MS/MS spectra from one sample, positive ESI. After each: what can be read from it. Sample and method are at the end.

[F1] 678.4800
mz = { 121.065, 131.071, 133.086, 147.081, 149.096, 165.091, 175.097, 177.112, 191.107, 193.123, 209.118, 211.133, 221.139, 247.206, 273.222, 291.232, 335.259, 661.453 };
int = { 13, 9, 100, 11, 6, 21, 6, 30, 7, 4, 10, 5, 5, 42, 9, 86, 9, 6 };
[M+NH4]+ of C35H64O11; a weak lead is CCCCCCCCCc1ccc(OCCOCCOCCOCCOCCOCCOCCOCCOCCOCCO)cc1 or something close to it. Likely class: Phenol ethers. RT = 381 s.
Ranked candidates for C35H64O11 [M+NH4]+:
- CCCCCCCCCc1ccc(OCCOCCOCCOCCOCCOCCOCCOCCOCCOCCO)cc1, p=34%
- CC(C)CC(C)CC(C)c1ccc(OCCOCCOCCOCCOCCOCCOCCOCCOCCOCCO)cc1, p=6%
- CCC(C)CCC(CC)c1ccc(OCCOCCOCCOCCOCCOCCOCCOCCOCCOCCO)cc1, p=6%
- CCCCCCC(C)(C)c1ccc(OCCOCCOCCOCCOCCOCCOCCOCCOCCOCCO)cc1, p=4%
- CC(C)CCCCCCc1ccc(OCCOCCOCCOCCOCCOCCOCCOCCOCCOCCO)cc1, p=3%
- none of these, p=47%
Peak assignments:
- 661.453 C35H65O11+ (NH3 lost)
- 335.259 C21H35O3+
- 291.232 C19H31O2+
- 273.222 C19H29O+
- 247.206 C17H27O+
- 221.139 C10H21O5+
- 211.133 C12H19O3+
- 209.118 C12H17O3+
- 193.123 C12H17O2+
- 191.107 C12H15O2+
- 177.112 C8H17O4+
- 175.097 C8H15O4+
- 165.091 C10H13O2+
- 149.096 C10H13O+
- 147.081 C10H11O+
- 133.086 C6H13O3+
- 131.071 C6H11O3+
- 121.065 C8H9O+

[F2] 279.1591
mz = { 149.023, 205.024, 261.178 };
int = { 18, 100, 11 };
Ion C16H23O4+, likely [M+H]+ of C16H22O4; structure open. Some main peaks are unassigned, so the spectrum may be mixed. RT = 389 s

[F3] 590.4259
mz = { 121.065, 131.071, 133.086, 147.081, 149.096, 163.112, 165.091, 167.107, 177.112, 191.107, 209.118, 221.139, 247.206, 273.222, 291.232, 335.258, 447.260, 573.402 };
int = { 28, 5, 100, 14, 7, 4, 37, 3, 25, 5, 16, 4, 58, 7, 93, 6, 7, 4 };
[M+NH4]+ of C31H56O9; a weak lead is CCCCCCCCCc1ccc(OCCOCCOCCOCCOCCOCCOCCOCCO)cc1 or something close to it. RT = 389 s.
Ranked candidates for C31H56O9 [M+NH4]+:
- CCCCCCCCCc1ccc(OCCOCCOCCOCCOCCOCCOCCOCCO)cc1, p=32%
- CCCCCCC(C)(C)c1ccc(OCCOCCOCCOCCOCCOCCOCCOCCO)cc1, p=6%
- CCC(C)CCC(CC)c1ccc(OCCOCCOCCOCCOCCOCCOCCOCCO)cc1, p=4%
- CCCCC(CCCC)c1ccc(OCCOCCOCCOCCOCCOCCOCCOCCO)cc1, p=4%
- CCCCCC(C)(CC)c1ccc(OCCOCCOCCOCCOCCOCCOCCOCCO)cc1, p=3%
- none of these, p=51%
Peak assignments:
- 447.260 C22H39O9+ (C9H21N lost)
- 291.232 C19H31O2+
- 273.222 C19H29O+
- 247.206 C17H27O+
- 209.118 C12H17O3+
- 191.107 C12H15O2+
- 165.091 C10H13O2+
- 163.112 C11H15O+
- 149.096 C10H13O+
- 147.081 C10H11O+
- 131.071 C6H11O3+
- 121.065 C8H9O+

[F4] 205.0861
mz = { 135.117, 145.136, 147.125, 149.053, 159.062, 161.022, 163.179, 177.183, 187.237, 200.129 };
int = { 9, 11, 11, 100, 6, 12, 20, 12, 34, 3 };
Ion formula C12H13O3+; adduct and structure open. Possibly formed in the source. Some main peaks are unassigned, so the spectrum may be mixed. RT = 394 s

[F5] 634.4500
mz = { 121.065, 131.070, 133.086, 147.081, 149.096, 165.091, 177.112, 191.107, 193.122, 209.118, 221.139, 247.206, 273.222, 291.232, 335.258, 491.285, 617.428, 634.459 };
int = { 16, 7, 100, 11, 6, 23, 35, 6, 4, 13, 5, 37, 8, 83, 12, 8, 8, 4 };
Tentatively Nonoxynol-9, CCCCCCCCCc1ccc(OCCOCCOCCOCCOCCOCCOCCOCCOCCO)cc1 (C33H60O10, [M+NH4]+). Likely class: Phenol ethers. RT = 394 s.
Ranked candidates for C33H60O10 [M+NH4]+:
- Nonoxynol-9, CCCCCCCCCc1ccc(OCCOCCOCCOCCOCCOCCOCCOCCOCCO)cc1, p=52%
- CCC(C)CCC(CC)c1ccc(OCCOCCOCCOCCOCCOCCOCCOCCOCCO)cc1, p=7%
- CCC(C)CC(C)(CC)c1ccc(OCCOCCOCCOCCOCCOCCOCCOCCOCCO)cc1, p=6%
- CCCCCCC(C)(C)c1ccc(OCCOCCOCCOCCOCCOCCOCCOCCOCCO)cc1, p=5%
- none of these, p=30%
Peak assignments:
- 634.459 precursor
- 617.428 C33H61O10+ (NH3 lost)
- 491.285 C24H43O10+ (C9H21N lost)
- 335.258 C21H35O3+
- 291.232 C19H31O2+
- 273.222 C19H29O+
- 247.206 C17H27O+
- 221.139 C10H21O5+
- 209.118 C12H17O3+
- 193.122 C12H17O2+
- 191.107 C12H15O2+
- 177.112 C8H17O4+
- 165.091 C10H13O2+
- 149.096 C10H13O+
- 147.081 C10H11O+
- 133.086 C6H13O3+
- 131.070 C6H11O3+
- 121.065 C8H9O+

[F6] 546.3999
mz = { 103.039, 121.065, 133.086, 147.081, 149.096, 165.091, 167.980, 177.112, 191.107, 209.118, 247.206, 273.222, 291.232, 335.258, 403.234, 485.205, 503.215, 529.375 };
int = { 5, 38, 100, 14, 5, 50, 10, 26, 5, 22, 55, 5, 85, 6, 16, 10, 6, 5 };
[M+NH4]+ of C29H52O8; a weak lead is CCCCCCCCCc1ccc(OCCOCCOCCOCCOCCOCCOCCO)cc1 or something close to it. RT = 399 s.
Ranked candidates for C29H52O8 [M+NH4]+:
- CCCCCCCCCc1ccc(OCCOCCOCCOCCOCCOCCOCCO)cc1, p=21%
- CCCCCCC(C)(C)c1ccc(OCCOCCOCCOCCOCCOCCOCCO)cc1, p=17%
- none of these, p=62%
Peak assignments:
- 529.375 C29H53O8+ (NH3 lost)
- 403.234 C20H35O8+ (C9H21N lost)
- 291.232 C19H31O2+
- 273.222 C19H29O+
- 247.206 C17H27O+
- 209.118 C12H17O3+
- 191.107 C12H15O2+
- 165.091 C10H13O2+
- 149.096 C10H13O+
- 147.081 C10H11O+
- 121.065 C8H9O+
- 103.039 C4H7O3+

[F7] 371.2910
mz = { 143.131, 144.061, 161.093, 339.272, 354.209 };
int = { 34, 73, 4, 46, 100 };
Ion formula C20H39N2O4+; adduct and structure open. This scan alone may not settle the call. Some main peaks are unassigned, so the spectrum may be mixed. RT = 408 s

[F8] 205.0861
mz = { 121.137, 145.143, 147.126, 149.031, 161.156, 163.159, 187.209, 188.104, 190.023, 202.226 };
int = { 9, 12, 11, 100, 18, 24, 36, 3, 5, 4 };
Best ion formula, uncertain: C12H13O3+. This scan alone may not settle the call. Some main peaks are unassigned, so the spectrum may be mixed. RT = 422 s

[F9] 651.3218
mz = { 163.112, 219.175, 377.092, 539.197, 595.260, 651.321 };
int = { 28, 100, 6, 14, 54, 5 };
Mass differences fit C4H8 to 595.260. Candidate ion formulas, none certain: C30H51O15+ (score 0.88, explains 97%). Under C30H51O15+: fragments: 595.260 C26H43O15+, 539.197 C22H35O15+, 377.092 C11H21O14+, 219.175 C15H23O+, 163.112 C11H15O+. RT = 426 s

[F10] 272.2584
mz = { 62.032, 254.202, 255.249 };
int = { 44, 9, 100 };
Ion formula C16H34NO2+; adduct and structure open. Some main peaks are unassigned, so the spectrum may be mixed. RT = 435 s

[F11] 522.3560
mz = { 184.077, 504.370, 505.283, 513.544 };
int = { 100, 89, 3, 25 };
Ion formula C26H53NO7P+; adduct and structure open. This scan alone may not settle the call. RT = 453 s

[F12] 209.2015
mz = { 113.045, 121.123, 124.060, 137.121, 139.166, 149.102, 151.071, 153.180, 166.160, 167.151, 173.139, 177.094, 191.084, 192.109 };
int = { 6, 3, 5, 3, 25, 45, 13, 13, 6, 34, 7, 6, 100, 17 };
Fragments with one fitting formula: 166.160 C11H20N+. RT = 454 s

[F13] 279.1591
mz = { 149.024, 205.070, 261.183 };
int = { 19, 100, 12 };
Best ion formula, uncertain: C16H23O4+. Some main peaks are unassigned, so the spectrum may be mixed. RT = 457 s

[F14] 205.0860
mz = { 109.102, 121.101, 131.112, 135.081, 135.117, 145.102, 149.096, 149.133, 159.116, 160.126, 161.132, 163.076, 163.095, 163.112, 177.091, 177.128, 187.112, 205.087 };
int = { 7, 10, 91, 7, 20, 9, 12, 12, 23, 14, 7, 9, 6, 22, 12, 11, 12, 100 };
Best ion formula, uncertain: C12H13O3+. This scan alone may not settle the call. RT = 458 s

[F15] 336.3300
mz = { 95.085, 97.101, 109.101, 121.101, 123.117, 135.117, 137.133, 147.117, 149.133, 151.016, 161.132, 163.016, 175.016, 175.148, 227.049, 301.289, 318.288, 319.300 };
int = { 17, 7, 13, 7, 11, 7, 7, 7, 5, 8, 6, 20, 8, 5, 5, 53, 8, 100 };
Fragments with one fitting formula: 135.117 C10H15+, 123.117 C9H15+, 121.101 C9H13+, 109.101 C8H13+, 97.101 C7H13+, 95.085 C7H11+. RT = 463 s

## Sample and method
Acquired on: LTQ Velos ETD
Method: lipidomics LC-MS/MS positive mode
Run type: pooled QC
Project: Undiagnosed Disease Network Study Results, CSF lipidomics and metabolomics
